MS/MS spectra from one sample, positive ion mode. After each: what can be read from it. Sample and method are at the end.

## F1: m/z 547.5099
big peaks (> 20 %):
93.0713, 95.0865 [C7H11+], 107.0850 [C8H11+], 109.1010 [C8H13+], 121.1014 [C9H13+], 123.1145, 135.1161 [C10H15+], 137.1329 [C10H17+], 149.1322 [C11H17+], 247.2439, 265.2530 [C18H33O+], 511.4876 [C36H63O+ (2 H2O lost)], 529.4984 [C36H65O2+ (H2O lost)], 530.4988
mid-size peaks (5–20 %):
97.1009 [C7H13+], 133.1006 [C10H13+], 147.1156, 159.1172 [C12H15+], 163.1472, 173.1346, 177.1633 [C13H21+], 512.4894
Identity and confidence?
Ion C36H67O3+, likely [M+H]+ of C36H66O3; structure open. Eluted at 716 s.

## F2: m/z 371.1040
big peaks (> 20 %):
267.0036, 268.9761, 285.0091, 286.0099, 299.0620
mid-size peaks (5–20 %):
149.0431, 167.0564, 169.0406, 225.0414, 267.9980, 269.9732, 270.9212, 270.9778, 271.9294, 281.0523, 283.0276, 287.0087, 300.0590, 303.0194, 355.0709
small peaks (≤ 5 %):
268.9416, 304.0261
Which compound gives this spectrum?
Likely siloxane background ion. Eluted at 704 s.

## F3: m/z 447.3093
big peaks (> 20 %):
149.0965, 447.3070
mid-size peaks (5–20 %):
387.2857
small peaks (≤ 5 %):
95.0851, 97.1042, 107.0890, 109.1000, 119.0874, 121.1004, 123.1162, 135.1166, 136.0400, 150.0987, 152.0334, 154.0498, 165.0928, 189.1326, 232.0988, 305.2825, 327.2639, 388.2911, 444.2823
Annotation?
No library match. No confident formula. Fragments with one fitting formula: 149.0965 C10H13O+, 135.1166 C10H15+, 95.0851 C7H11+. Eluted at 712 s.

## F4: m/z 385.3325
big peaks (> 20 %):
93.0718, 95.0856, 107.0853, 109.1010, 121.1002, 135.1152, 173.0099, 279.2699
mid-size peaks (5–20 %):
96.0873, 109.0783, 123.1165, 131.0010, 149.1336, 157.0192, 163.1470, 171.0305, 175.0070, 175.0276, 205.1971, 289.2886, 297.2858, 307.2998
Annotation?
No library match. No confident formula. Fragments with one fitting formula: 123.1165 C9H15+, 109.1010 C8H13+, 107.0853 C8H11+, 95.0856 C7H11+. Eluted at 709 s.

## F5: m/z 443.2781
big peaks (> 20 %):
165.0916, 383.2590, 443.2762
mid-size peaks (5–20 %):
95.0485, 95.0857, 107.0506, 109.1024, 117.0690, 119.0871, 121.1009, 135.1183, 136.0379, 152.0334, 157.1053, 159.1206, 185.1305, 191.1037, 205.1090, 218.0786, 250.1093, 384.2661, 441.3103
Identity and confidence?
Ion formula probably C25H40NaO5+. Eluted at 711 s.

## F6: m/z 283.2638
big peaks (> 20 %):
81.0707 [C6H9+], 93.0708 [C7H9+], 95.0862 [C7H11+], 97.0652 [C6H9O+], 97.1004 [C7H13+], 107.0861 [C8H11+], 109.1022 [C8H13+], 111.0816, 111.1156, 121.1012 [C9H13+], 125.0972 [C8H13O+], 135.1170 [C10H15+], 149.1325 [C11H17+], 163.1475
mid-size peaks (5–20 %):
79.0527, 91.0555, 105.0703 [C8H9+], 122.1069, 139.1123 [C9H15O+], 153.1279 [C10H17O+], 177.1651, 247.2436
Which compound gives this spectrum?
Ion C18H35O2+, likely [M+H]+ of C18H34O2; structure open. Class: Fatty Acyls. Eluted at 715 s.

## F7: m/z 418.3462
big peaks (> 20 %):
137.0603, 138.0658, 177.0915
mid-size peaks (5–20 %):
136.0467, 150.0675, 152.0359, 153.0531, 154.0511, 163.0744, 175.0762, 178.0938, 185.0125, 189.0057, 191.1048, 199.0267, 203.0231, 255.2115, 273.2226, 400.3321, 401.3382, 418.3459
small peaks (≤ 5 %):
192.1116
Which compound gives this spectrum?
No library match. Tentative formulas, best first: C23H49NO3P+ (43% of fragment height). Fragments with one fitting formula: 137.0603 C8H9O2+. Eluted at 715 s.

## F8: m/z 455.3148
big peaks (> 20 %):
173.0214 [C8H6NaO3+]
mid-size peaks (5–20 %):
109.1005 [C8H13+], 165.0910 [C10H13O2+], 174.0270, 175.0362 [C8H8NaO3+], 455.3133 [C27H44NaO4+ precursor]
small peaks (≤ 5 %):
137.0980, 157.0196, 159.0097, 160.0384, 176.1479, 187.1465, 191.0334, 193.0907, 205.1200, 246.0695, 267.1195, 268.1267, 437.3017 [C27H42NaO3+ (H2O lost)], 439.2921
Which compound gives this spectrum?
Ion formula probably C27H44NaO4+. Eluted at 698 s.

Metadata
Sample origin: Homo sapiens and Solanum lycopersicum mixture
Instrument: maXis
Extract: 70/30 methanol/water, SPE Oasis HLB
Material: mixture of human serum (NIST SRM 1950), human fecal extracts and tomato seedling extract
Serum percent: 0
Data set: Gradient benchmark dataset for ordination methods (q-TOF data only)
